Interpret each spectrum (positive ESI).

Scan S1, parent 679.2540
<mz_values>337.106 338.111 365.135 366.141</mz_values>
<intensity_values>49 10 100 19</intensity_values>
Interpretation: Tentative formulas, best first: C40H39O10+ (100% of fragment height). RT = 1.7 min

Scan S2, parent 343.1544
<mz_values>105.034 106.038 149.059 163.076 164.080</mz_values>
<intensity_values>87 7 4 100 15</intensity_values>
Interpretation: [M+H]+ of C20H22O5; best candidate, uncertain: Di(propylene glycol) dibenzoate, CC(COCC(C)OC(=O)c1ccccc1)OC(=O)c1ccccc1. Likely class: Benzene and substituted derivatives. (p = 0.61). RT = 2.6 min.
Structure candidates for C20H22O5 [M+H]+, most likely first: Di(propylene glycol) dibenzoate, CC(COCC(C)OC(=O)c1ccccc1)OC(=O)c1ccccc1, p=61%; 2-(2-benzoyloxypropoxy)propyl benzoate, CC(COC(=O)c1ccccc1)OCC(C)OC(=O)c1ccccc1, p=11%; 3-(3-benzoyloxypropoxy)propyl benzoate, O=C(OCCCOCCCOC(=O)c1ccccc1)c1ccccc1, p=10%; 2-(1-benzoyloxypropan-2-yloxy)propyl benzoate, CC(COC(=O)c1ccccc1)OC(C)COC(=O)c1ccccc1, p=9%; something else, p=9%
Peak assignments: 105.034 C7H5O+; 163.076 C10H11O2+

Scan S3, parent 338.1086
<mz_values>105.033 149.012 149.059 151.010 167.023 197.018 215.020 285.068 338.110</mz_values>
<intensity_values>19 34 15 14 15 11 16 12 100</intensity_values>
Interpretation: Ion formula probably C18H18NaO5+. What was isolated is the M+1 isotope of that ion. RT = 2.0 min

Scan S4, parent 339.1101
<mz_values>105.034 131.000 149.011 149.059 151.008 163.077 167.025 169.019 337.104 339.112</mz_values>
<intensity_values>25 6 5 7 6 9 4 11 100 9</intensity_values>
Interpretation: [M+Na]+ of C18H18O5; best candidate, uncertain: Diethylene glycol dibenzoate, O=C(OCCOCCOC(=O)c1ccccc1)c1ccccc1. What was isolated is the M+2 isotope of that ion. (p = 0.66). RT = 1.8 min

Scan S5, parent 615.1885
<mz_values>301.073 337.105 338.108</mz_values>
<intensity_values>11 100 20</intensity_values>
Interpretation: Ion formula probably C26H40NaO11S2+. Another ion of the same compound would help confirm this. (p = 0.68). RT = 2.6 min

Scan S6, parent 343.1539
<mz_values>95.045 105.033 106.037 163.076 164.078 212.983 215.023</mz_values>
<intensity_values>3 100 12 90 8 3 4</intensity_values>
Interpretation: [M+H]+ of C20H22O5; best candidate, uncertain: Di(propylene glycol) dibenzoate, CC(COCC(C)OC(=O)c1ccccc1)OC(=O)c1ccccc1. (p = 0.60). RT = 2.0 min.
Structure candidates for C20H22O5 [M+H]+, most likely first: Di(propylene glycol) dibenzoate, CC(COCC(C)OC(=O)c1ccccc1)OC(=O)c1ccccc1, p=60%; 2-(2-benzoyloxypropoxy)propyl benzoate, CC(COC(=O)c1ccccc1)OCC(C)OC(=O)c1ccccc1, p=11%; 3-(3-benzoyloxypropoxy)propyl benzoate, O=C(OCCCOCCCOC(=O)c1ccccc1)c1ccccc1, p=10%; 2-(1-benzoyloxypropan-2-yloxy)propyl benzoate, CC(COC(=O)c1ccccc1)OC(C)COC(=O)c1ccccc1, p=9%; something else, p=10%
Peak assignments: 105.033 C7H5O+; 163.076 C10H11O2+

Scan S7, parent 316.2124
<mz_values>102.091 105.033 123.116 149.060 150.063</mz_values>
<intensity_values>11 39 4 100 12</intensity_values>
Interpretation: C16H30NO5+; most likely C16H29NO5 as [M+H]+. No structure assigned. A better scan would help confirm this. (p = 0.83). RT = 2.4 min.
Structure candidates for C16H29NO5 [M+H]+, most likely first: COC(=O)CCC(=O)OCCN1C(C)(C)CC(O)CC1(C)C, p=9%; CC1(C)CC(OC(=O)CCCC(=O)O)CC(C)(C)N1CCO (in silico), p=3%; something else, p=88%
Peak assignments: 102.091 C5H12NO+; 105.033 C7H5O+; 123.116 C9H15+; 149.060 C9H9O2+

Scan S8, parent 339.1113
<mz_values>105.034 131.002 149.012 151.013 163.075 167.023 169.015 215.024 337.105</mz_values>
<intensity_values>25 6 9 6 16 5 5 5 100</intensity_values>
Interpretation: [M+Na]+ of C18H18O5; best candidate, uncertain: Diethylene glycol dibenzoate, O=C(OCCOCCOC(=O)c1ccccc1)c1ccccc1. What was isolated is the M+2 isotope of that ion. (p = 0.59). RT = 0.7 min

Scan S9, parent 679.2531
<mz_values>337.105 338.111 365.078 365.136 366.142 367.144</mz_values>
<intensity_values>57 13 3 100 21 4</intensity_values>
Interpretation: Ion formula probably C38H40NaO10+. Another ion of the same compound would help confirm this. (p = 0.74). RT = 3.3 min

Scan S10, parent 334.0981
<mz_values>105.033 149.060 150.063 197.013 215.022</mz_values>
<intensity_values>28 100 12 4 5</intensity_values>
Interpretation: Unknown. RT = 2.8 min

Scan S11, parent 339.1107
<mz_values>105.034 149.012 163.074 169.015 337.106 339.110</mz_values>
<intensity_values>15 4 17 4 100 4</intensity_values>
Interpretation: [M+Na]+ of C18H18O5; best candidate, uncertain: Diethylene glycol dibenzoate, O=C(OCCOCCOC(=O)c1ccccc1)c1ccccc1. What was isolated is the M+2 isotope of that ion. (p = 0.63). RT = 1.2 min

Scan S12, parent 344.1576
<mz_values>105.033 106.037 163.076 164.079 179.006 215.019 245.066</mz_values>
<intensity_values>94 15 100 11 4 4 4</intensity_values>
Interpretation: [M+H]+ of C20H22O5; best candidate, uncertain: Di(propylene glycol) dibenzoate, CC(COCC(C)OC(=O)c1ccccc1)OC(=O)c1ccccc1. What was isolated is the M+1 isotope of that ion. (p = 0.56). RT = 1.9 min

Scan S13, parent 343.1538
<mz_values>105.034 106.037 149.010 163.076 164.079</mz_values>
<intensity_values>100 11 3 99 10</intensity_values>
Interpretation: [M+H]+ of C20H22O5; best candidate, uncertain: Di(propylene glycol) dibenzoate, CC(COCC(C)OC(=O)c1ccccc1)OC(=O)c1ccccc1. (p = 0.61). RT = 1.1 min.
Structure candidates for C20H22O5 [M+H]+, most likely first: Di(propylene glycol) dibenzoate, CC(COCC(C)OC(=O)c1ccccc1)OC(=O)c1ccccc1, p=61%; 2-(2-benzoyloxypropoxy)propyl benzoate, CC(COC(=O)c1ccccc1)OCC(C)OC(=O)c1ccccc1, p=11%; 3-(3-benzoyloxypropoxy)propyl benzoate, O=C(OCCCOCCCOC(=O)c1ccccc1)c1ccccc1, p=10%; 2-(1-benzoyloxypropan-2-yloxy)propyl benzoate, CC(COC(=O)c1ccccc1)OC(C)COC(=O)c1ccccc1, p=9%; something else, p=9%
Peak assignments: 105.034 C7H5O+; 163.076 C10H11O2+

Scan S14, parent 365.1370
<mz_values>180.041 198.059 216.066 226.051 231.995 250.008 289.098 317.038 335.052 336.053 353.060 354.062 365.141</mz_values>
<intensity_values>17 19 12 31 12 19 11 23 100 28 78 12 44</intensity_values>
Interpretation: The ion is C20H22NaO5+. Another ion of the same compound would help confirm this. Much of the strong signal is not assigned to this ion. RT = 2.6 min

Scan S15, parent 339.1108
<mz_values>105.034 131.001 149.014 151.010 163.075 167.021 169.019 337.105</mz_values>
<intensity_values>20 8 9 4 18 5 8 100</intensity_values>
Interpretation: [M+Na]+ of C18H18O5; best candidate, uncertain: Diethylene glycol dibenzoate, O=C(OCCOCCOC(=O)c1ccccc1)c1ccccc1. What was isolated is the M+2 isotope of that ion. (p = 0.62). RT = 0.2 min

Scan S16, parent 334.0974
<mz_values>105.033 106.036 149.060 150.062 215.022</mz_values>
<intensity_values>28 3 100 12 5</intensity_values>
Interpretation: Unassigned. RT = 2.1 min

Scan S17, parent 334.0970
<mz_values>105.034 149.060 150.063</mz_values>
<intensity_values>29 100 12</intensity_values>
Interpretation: Not annotated. RT = 1.6 min

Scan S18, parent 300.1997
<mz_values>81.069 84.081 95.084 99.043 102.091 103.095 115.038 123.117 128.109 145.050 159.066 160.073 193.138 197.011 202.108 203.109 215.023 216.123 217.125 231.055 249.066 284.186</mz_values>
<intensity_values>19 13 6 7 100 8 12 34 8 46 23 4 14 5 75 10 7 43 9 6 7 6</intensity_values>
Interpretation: Reads as magnesium adduct ion (MgC12H31NO4Na+). (p = 0.56). RT = 3.0 min

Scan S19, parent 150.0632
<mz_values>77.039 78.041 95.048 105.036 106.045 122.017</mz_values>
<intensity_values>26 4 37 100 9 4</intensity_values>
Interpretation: The ion is C9H9O2+. What was isolated is the M+1 isotope of that ion. RT = 1.7 min

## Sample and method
Mass spectrometer: maXis
Run type: blank
Method: C18 RP-UPLC maXis Impact positive mode
